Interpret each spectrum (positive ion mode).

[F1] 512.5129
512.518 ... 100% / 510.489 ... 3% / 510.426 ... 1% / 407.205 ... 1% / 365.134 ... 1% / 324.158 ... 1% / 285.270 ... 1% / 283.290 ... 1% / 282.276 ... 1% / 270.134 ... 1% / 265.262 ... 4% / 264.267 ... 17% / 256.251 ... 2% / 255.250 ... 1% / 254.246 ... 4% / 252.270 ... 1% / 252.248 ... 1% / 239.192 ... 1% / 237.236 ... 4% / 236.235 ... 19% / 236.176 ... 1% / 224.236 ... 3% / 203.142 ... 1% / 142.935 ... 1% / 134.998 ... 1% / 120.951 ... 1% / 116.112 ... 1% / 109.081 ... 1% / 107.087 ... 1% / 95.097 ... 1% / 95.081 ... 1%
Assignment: Tentative formulas, best first: C36H66N+ (39% of fragment height). Eluted at 541 s.

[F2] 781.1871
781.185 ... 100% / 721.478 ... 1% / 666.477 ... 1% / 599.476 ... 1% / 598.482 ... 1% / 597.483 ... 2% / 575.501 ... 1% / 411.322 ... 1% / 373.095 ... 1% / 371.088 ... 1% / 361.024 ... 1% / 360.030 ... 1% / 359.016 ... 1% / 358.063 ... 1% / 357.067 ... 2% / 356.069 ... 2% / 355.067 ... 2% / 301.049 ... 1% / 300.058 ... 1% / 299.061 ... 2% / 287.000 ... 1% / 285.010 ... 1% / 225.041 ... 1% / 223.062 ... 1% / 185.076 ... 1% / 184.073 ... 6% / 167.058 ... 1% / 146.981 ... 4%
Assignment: Likely siloxane background ion. A better scan would help confirm this. Eluted at 538 s.

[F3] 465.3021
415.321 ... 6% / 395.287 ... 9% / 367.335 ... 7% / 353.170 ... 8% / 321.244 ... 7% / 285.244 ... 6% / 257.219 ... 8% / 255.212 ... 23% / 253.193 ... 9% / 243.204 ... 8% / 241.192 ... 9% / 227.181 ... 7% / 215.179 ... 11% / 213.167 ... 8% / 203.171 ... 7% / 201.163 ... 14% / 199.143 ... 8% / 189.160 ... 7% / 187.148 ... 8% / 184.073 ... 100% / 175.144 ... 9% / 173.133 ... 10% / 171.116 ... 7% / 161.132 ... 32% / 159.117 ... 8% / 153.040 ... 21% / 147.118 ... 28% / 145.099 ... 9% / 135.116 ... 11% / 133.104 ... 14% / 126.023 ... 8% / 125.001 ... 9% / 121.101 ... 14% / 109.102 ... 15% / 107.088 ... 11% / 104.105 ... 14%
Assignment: Low-mass fragments fit 109.102 C8H13+, 104.105 C5H14NO+. Eluted at 343 s.

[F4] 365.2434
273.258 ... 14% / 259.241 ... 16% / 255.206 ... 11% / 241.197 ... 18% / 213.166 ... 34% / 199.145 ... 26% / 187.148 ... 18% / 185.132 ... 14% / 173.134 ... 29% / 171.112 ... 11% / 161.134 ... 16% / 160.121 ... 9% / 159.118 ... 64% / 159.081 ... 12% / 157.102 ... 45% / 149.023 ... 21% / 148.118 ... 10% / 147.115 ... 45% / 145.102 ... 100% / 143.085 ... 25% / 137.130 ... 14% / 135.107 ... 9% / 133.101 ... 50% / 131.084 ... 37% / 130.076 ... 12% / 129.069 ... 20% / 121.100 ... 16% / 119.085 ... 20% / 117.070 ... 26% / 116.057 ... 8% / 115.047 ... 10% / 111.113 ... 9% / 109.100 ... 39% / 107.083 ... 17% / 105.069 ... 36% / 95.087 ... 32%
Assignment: Tentative formulas, best first: C20H33N2O4+ (95% of fragment height). Low-mass fragments fit 95.087 C7H11+. Eluted at 473 s.

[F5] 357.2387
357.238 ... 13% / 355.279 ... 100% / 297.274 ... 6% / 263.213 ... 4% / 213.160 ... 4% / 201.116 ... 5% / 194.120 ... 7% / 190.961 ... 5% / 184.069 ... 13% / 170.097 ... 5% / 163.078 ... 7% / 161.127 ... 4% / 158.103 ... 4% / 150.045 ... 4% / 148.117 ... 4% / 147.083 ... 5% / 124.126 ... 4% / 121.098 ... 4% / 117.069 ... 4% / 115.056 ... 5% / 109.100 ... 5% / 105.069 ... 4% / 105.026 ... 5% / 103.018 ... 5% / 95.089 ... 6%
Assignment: Ion formula probably C23H33O3+. A better scan would help confirm this. Some main peaks are unassigned, so the spectrum may be mixed. Eluted at 413 s.

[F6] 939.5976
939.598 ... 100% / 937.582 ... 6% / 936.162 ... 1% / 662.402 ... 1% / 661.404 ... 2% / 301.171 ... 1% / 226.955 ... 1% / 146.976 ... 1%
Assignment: Ion formula probably C51H88O13P+. A better scan would help confirm this. Eluted at 517 s.

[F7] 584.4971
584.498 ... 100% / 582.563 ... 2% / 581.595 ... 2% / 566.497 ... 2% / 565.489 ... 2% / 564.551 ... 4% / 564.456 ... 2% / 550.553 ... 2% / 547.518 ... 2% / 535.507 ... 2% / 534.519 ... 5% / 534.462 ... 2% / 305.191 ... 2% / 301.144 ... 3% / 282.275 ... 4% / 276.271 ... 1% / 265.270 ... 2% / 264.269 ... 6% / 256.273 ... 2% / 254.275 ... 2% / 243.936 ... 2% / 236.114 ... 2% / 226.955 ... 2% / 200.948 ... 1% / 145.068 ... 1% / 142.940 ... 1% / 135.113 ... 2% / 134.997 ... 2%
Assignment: Ion formula probably C38H66NO3+. A better scan would help confirm this. Eluted at 547 s.

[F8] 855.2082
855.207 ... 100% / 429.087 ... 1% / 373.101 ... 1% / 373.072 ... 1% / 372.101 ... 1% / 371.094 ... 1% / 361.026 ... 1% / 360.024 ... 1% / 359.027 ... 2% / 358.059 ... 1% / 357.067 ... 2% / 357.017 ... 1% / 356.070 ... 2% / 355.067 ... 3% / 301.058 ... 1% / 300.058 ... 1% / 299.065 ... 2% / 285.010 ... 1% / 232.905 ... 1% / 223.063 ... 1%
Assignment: Ion formula probably C42H40NaO18+. A better scan would help confirm this. Eluted at 561 s.
Annotated peaks: 855.207: precursor; 301.058: C12H13O9+; 299.065: C18H12NaO3+; 285.010: C7H9O12+

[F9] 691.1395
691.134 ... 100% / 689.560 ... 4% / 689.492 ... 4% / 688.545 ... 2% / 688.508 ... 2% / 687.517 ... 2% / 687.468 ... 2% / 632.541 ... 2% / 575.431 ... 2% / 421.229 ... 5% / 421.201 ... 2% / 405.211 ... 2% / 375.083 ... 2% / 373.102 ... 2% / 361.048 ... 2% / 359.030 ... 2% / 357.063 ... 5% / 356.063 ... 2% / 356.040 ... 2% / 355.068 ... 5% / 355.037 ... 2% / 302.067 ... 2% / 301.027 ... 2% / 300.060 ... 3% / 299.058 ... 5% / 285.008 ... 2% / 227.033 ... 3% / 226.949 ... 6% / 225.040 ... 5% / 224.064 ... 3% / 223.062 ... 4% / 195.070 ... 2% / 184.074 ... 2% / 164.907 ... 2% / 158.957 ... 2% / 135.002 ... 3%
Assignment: Likely inorganic or metal-containing ion. A better scan would help confirm this. Eluted at 550 s.

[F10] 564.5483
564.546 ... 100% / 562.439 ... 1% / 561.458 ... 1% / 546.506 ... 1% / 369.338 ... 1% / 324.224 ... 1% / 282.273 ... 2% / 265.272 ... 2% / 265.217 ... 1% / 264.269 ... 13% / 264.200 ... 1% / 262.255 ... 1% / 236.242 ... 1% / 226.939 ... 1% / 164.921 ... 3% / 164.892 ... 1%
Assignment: Tentative formulas, best first: C40H70N+ (32% of fragment height). Eluted at 535 s.

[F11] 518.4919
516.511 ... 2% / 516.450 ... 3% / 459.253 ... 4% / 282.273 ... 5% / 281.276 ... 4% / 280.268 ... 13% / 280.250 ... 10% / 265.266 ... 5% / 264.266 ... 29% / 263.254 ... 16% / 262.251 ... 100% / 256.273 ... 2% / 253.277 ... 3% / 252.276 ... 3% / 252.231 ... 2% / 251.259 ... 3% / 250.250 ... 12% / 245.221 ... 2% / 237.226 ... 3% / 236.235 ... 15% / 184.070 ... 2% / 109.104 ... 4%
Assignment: Ion C34H64NO2+, likely [M+H-H2O]+ of C34H65NO3; structure open. A better scan would help confirm this. Eluted at 542 s.
Annotated peaks: 264.266: C18H34N+; 262.251: C18H32N+; 250.250: C17H32N+; 236.235: C16H30N+

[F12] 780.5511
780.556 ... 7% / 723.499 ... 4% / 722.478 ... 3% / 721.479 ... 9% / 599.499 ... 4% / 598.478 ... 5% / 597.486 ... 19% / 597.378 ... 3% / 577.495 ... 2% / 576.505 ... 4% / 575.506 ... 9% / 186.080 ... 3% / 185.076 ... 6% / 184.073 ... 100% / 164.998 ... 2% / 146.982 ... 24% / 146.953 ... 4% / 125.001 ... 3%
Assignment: Ion formula probably C42H80NNaO8P+. Likely class: Glycerophospholipids. Eluted at 509 s.
Annotated peaks: 780.556: precursor; 721.479: C39H71NaO8P+ (C3H9N lost)

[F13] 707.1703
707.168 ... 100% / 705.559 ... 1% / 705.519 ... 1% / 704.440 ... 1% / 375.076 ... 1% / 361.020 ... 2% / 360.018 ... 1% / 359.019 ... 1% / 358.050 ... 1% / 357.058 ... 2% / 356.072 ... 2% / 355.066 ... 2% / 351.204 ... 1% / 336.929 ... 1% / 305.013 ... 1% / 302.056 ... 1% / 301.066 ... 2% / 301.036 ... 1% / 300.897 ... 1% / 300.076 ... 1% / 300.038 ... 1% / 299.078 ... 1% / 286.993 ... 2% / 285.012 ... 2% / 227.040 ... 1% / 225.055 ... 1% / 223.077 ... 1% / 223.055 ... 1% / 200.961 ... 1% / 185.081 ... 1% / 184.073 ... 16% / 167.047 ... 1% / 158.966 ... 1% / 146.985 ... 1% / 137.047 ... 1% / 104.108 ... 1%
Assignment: Likely siloxane background ion. A better scan would help confirm this. Eluted at 517 s.

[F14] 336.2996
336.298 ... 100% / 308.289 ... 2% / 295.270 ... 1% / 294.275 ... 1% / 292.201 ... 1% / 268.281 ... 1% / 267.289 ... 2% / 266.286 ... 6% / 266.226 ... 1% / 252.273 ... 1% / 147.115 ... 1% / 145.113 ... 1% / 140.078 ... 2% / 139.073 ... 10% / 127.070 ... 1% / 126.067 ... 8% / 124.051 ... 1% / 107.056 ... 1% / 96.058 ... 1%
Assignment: Ion C20H38N3O+, likely [M+H]+ of C20H37N3O; structure open. Eluted at 374 s.
Annotated peaks: 336.298: precursor; 295.270: C18H35N2O+ (C2H3N lost); 294.275: C19H36NO+ (CH2N2 lost); 266.286: C18H36N+ (C2H2N2O lost); 147.115: C11H15+; 126.067: C5H8N3O+; 124.051: C5H6N3O+

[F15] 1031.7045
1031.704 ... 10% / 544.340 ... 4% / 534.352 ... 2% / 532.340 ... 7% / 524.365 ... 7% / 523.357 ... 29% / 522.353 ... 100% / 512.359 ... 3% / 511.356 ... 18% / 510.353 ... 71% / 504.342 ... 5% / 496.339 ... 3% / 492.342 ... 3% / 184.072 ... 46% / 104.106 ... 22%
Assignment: Ion formula probably C49H106N2NaO14P2+. Another ion of the same compound would help confirm this. Eluted at 366 s.

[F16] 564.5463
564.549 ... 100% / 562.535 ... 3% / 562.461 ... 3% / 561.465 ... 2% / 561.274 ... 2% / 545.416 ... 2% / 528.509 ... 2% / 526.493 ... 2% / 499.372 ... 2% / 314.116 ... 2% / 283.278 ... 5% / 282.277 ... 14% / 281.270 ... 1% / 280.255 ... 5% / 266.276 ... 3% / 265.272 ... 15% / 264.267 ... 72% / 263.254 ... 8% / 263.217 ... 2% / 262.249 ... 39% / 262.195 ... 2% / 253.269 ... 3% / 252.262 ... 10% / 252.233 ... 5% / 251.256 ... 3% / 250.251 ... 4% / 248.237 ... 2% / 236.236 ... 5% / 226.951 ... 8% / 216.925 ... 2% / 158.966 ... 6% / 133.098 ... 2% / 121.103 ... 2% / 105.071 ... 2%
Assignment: Tentative formulas, best first: C40H70N+ (37% of fragment height). Eluted at 547 s.

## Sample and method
Source given for the study: animalia
MS platform: maXis
Preparation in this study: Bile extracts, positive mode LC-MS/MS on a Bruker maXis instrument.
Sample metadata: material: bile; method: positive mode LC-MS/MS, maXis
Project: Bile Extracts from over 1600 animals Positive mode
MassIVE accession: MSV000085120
